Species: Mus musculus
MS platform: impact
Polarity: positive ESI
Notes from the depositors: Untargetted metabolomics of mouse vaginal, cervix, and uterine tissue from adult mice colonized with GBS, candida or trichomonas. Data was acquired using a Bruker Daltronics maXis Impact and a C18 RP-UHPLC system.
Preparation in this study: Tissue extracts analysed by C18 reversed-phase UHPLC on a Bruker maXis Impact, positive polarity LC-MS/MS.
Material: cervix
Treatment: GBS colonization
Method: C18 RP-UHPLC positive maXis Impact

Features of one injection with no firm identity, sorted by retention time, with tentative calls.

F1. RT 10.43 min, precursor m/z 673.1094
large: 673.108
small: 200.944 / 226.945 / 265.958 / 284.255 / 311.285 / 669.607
Reads as inorganic or metal-containing ion. Confidence 0.65.

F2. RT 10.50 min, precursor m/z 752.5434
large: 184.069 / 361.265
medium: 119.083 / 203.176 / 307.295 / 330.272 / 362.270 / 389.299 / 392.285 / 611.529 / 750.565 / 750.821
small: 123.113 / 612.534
No confident match or formula.

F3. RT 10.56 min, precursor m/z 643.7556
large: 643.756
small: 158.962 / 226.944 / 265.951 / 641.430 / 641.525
Reads as inorganic or metal-containing ion. Confidence 0.65.

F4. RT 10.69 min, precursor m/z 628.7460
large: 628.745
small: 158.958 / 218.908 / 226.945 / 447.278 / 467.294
Reads as inorganic or metal-containing ion. Confidence 0.65.

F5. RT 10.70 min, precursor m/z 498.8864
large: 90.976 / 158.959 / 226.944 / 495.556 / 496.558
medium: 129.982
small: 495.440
Reads as inorganic or metal-containing ion. Confidence 0.80.

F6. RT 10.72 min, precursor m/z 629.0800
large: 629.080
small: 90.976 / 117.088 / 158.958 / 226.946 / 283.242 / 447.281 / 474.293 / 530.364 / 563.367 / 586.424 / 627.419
Reads as inorganic or metal-containing ion. A better scan would help confirm this. Confidence 0.78.

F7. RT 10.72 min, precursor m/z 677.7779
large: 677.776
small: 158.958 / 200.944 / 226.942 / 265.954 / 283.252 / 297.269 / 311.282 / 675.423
Reads as inorganic or metal-containing ion. A better scan would help confirm this. Confidence 0.76.

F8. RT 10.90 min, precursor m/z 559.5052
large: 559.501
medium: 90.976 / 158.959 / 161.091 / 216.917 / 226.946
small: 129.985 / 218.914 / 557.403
Reads as inorganic or metal-containing ion. Confidence 0.80.

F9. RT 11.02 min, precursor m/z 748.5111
large: 385.264 [C24H35NO3+•] / 386.267
medium: 226.948 / 279.259 / 364.256 / 605.537 [C35H73O7+ (C4H2NO3P lost)] / 608.494 / 709.369 / 710.371 / 711.371 / 726.482 / 745.496 / 745.827 / 746.157
Tentative composition C39H75NO10P+. Confidence 0.66.

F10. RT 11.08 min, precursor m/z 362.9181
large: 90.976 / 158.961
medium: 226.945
Reads as inorganic or metal-containing ion. Confidence 0.80.

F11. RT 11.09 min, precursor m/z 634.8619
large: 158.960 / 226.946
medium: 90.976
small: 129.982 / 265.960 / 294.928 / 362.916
Reads as inorganic or metal-containing ion. Confidence 0.80.

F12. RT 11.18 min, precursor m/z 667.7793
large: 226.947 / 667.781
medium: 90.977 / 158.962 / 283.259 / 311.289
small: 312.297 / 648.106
Reads as inorganic or metal-containing ion. A better scan would help confirm this. Confidence 0.78.

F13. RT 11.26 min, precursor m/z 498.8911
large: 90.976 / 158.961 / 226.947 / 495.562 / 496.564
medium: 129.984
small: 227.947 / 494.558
Reads as inorganic or metal-containing ion. Confidence 0.80.

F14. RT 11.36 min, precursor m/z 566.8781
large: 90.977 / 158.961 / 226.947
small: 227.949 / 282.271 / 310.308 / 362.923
Reads as inorganic or metal-containing ion. Confidence 0.80.

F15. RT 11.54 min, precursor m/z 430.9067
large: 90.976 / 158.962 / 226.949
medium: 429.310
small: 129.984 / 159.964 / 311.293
Reads as inorganic or metal-containing ion. Confidence 0.80.
